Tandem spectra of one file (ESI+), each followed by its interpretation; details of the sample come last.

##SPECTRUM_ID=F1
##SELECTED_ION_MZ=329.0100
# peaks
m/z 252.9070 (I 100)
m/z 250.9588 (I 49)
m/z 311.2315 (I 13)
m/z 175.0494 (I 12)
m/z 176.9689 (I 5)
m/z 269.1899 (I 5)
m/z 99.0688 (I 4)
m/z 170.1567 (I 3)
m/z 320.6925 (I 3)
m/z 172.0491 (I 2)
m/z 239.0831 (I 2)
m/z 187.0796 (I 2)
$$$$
Reads as inorganic or metal-containing ion. Retention 3.3 min.

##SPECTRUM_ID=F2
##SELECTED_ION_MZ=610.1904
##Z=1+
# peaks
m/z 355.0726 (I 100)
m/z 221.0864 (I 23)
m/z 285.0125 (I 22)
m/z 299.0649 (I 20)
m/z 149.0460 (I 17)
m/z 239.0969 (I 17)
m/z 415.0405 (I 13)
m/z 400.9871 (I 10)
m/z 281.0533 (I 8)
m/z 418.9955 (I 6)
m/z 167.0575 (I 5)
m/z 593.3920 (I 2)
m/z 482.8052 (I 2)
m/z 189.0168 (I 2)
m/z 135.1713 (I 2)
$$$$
Reads as siloxane background ion. Retention 4.1 min.

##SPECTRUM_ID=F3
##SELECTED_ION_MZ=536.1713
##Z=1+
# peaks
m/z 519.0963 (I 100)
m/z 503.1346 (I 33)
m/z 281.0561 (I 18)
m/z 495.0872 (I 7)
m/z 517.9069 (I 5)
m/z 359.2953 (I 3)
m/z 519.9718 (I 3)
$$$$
Reads as siloxane background ion. This scan alone may not settle the call. Retention 4.2 min.

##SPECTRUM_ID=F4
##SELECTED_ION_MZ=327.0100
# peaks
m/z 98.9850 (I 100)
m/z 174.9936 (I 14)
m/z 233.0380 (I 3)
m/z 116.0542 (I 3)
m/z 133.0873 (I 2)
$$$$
Tentative composition C9H19Cl3O4P+. Retention 2.2 min.
Structure candidates for C9H18Cl3O4P [M+H]+, most likely first: Tris(1-chloro-2-propyl)phosphate, CC(CCl)OP(=O)(OC(C)CCl)OC(C)CCl (30%); Tris(2-chloropropyl) phosphate, CC(Cl)COP(=O)(OCC(C)Cl)OCC(C)Cl (4%); other (66%)

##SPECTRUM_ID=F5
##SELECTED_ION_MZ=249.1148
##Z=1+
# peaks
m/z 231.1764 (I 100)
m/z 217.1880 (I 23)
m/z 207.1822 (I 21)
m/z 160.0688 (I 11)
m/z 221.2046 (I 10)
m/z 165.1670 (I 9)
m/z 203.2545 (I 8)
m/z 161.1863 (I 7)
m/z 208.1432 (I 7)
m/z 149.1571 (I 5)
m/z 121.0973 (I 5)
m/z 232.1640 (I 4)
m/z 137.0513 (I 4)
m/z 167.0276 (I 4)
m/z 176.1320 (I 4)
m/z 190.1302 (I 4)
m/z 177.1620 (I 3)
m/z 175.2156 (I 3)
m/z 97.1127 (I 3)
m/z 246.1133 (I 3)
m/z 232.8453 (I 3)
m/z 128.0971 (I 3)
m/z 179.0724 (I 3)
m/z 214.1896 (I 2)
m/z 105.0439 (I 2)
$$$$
Tentative composition C14H17O4+. This scan alone may not settle the call. Some main peaks are unassigned, so the spectrum may be mixed. Retention 3.7 min.

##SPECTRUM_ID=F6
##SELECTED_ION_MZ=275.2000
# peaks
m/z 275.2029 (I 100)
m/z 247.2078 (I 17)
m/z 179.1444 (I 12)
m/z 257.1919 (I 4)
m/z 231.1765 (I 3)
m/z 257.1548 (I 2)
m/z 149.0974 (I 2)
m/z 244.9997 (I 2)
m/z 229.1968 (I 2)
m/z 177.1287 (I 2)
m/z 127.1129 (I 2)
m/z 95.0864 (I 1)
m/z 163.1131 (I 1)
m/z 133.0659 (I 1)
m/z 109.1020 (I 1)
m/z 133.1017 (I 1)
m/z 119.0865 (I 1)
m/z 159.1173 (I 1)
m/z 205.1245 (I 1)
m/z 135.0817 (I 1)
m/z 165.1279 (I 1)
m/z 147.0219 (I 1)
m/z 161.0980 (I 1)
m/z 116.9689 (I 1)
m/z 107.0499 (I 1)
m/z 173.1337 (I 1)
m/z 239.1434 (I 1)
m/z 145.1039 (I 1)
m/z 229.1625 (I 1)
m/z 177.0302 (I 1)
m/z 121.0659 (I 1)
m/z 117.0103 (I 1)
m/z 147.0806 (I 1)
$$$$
Tentative composition C18H27O2+. Retention 3.1 min.
Annotated peaks: 95.0864 C7H11+; 109.1020 C8H13+; 119.0865 C9H11+; 127.1129 C8H15O+; 133.0659 C9H9O+; 133.1017 C10H13+; 149.0974 C10H13O+; 159.1173 C12H15+; 163.1131 C11H15O+; 177.1287 C12H17O+ loss of C6H10O; 179.1444 C12H19O+ loss of C6H8O; 205.1245 C13H17O2+ loss of C5H10; 229.1968 C17H25+ loss of CH2O2; 231.1765 C16H23O+ loss of C2H4O; 247.2078 C17H27O+ loss of CO; 257.1919 C18H25O+ loss of H2O; 275.2029 C18H27O2+ (precursor)

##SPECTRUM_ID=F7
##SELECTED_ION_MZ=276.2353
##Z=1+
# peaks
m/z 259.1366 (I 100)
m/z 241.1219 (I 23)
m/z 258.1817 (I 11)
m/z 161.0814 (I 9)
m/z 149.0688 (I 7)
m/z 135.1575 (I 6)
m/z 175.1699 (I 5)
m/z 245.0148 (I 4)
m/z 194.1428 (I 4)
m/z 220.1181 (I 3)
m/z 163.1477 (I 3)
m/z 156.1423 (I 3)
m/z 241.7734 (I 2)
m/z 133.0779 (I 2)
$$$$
Ion formula C18H30NO+; adduct and structure open. This scan alone may not settle the call. Some main peaks are unassigned, so the spectrum may be mixed. Retention 4.2 min.

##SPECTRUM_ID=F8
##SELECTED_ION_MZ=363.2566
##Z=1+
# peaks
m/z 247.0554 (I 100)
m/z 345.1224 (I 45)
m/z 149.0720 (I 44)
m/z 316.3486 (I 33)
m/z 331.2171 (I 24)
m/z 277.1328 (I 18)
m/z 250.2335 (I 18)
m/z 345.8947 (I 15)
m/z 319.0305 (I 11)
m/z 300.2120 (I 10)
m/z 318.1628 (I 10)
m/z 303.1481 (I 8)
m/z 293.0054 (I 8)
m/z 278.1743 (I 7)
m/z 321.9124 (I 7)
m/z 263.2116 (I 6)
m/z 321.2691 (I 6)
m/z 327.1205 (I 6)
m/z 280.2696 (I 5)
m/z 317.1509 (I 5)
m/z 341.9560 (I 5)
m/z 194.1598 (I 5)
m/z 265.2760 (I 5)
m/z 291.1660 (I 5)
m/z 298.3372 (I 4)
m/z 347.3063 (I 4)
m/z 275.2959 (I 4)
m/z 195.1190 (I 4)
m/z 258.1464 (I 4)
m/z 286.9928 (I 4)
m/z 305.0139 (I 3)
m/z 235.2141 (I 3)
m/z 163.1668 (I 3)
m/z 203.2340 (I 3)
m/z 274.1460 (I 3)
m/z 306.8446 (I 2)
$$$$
Tentative composition C22H35O4+. This scan alone may not settle the call. Some main peaks are unassigned, so the spectrum may be mixed. Retention 4.0 min.

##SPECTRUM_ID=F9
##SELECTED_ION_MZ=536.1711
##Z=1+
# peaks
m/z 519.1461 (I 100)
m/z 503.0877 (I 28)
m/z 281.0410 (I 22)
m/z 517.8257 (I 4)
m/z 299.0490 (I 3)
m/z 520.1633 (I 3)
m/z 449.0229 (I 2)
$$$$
Reads as siloxane background ion. This scan alone may not settle the call. Retention 3.2 min.

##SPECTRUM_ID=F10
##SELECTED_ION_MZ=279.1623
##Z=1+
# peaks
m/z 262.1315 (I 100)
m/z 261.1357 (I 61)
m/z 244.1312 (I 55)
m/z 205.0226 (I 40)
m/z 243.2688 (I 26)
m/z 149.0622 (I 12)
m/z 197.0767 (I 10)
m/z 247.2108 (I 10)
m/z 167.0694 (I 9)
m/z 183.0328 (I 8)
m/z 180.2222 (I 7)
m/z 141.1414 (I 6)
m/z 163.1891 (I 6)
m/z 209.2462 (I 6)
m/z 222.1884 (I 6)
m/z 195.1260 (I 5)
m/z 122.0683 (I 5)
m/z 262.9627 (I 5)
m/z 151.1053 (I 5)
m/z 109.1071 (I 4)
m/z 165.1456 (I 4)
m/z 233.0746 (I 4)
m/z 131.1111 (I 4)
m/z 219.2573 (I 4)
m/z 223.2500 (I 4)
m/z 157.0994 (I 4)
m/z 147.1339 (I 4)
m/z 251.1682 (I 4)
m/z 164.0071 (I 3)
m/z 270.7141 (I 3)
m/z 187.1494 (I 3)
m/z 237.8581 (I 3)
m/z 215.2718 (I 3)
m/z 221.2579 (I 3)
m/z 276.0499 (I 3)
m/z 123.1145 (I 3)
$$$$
Ion formula C16H23O4+; adduct and structure open. This scan alone may not settle the call. Some main peaks are unassigned, so the spectrum may be mixed. Retention 4.4 min.

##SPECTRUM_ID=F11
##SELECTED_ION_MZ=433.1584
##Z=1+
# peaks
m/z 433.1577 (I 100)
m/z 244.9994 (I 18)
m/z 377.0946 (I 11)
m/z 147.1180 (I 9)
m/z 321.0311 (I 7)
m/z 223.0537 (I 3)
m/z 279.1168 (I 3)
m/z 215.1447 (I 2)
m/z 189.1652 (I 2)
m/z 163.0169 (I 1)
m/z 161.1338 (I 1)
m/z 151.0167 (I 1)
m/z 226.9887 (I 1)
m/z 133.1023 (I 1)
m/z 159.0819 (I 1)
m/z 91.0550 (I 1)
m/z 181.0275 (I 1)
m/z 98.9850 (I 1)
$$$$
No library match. Tentative formulas, best first: C19H31O7P2+ (100% of fragment height). Mass differences fit C4H8 to 377.0946. Low-mass fragments fit 161.1338 C12H17+, 147.1180 C11H15+. Retention 4.6 min.

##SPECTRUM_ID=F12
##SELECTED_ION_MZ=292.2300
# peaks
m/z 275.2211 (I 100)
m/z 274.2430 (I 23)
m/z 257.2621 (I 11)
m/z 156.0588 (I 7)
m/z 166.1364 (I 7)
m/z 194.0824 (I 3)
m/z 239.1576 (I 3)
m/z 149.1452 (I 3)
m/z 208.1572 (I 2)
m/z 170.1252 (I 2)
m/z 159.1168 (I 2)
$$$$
Tentative composition C18H30NO2+. Some main peaks are unassigned, so the spectrum may be mixed. Retention 2.9 min.

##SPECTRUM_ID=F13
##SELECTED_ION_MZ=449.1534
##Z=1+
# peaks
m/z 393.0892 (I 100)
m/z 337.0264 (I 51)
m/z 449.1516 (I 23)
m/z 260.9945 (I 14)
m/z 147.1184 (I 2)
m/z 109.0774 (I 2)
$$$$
Tentative composition C19H31O8P2+. This scan alone may not settle the call. Retention 4.6 min.
Structure candidates for C19H30O8P2 [M+H]+, most likely first: CC(C)(C)c1ccc(OP2(=O)OCC3(COP(=O)(O)OC3)CO2)c(C(C)(C)C)c1 (28%); other (72%)
Annotated peaks: 260.9945 C5H11O8P2+; 337.0264 C11H15O8P2+; 393.0892 C15H23O8P2+ loss of C4H8; 449.1516 C19H31O8P2+ (precursor)

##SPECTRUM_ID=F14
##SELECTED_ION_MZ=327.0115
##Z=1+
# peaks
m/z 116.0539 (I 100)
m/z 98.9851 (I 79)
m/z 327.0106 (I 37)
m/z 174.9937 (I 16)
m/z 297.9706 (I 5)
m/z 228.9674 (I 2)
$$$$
Ion C9H19Cl3O4P+, likely [M+H]+ of C9H18Cl3O4P; structure open. Retention 3.3 min.

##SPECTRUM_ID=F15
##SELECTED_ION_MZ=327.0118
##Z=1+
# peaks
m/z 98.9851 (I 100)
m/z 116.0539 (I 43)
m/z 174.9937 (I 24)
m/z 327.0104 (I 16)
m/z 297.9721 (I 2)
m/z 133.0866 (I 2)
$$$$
Tentative composition C9H19Cl3O4P+. Retention 4.4 min.

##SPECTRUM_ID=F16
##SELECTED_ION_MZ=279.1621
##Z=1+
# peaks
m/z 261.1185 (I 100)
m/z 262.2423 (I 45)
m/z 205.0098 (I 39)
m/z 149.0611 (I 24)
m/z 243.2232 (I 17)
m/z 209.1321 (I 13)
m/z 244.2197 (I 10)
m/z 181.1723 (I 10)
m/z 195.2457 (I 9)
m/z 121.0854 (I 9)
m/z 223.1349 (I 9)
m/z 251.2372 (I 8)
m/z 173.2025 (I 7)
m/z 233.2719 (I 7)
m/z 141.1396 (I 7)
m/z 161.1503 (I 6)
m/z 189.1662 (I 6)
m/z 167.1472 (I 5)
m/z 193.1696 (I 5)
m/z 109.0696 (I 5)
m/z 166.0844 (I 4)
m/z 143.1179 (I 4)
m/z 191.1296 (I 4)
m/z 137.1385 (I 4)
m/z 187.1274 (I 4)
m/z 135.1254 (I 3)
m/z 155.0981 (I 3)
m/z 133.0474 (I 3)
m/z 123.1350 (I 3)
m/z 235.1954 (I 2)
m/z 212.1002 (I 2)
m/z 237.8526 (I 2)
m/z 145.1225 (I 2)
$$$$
Ion formula C16H23O4+; adduct and structure open. This scan alone may not settle the call. Some main peaks are unassigned, so the spectrum may be mixed. Retention 3.1 min.

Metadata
Sample origin: Mus musculus
Mass spectrometer: LTQ Orbitrap Velos
Study design: Lipidomics of mouse dendritic cells infected with wild-type West Nile virus (NY strain), compared with mock-inoculated and untreated cells. Cells were sampled over a time course from 0 to 24 hours with two biological replicates per condition.
Preparation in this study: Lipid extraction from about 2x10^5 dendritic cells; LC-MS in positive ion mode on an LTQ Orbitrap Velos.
Time: 24 h
Material: dendritic cells
Method: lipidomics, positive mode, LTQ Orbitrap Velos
Treatment: West Nile virus wild type (WNV-NY)
Data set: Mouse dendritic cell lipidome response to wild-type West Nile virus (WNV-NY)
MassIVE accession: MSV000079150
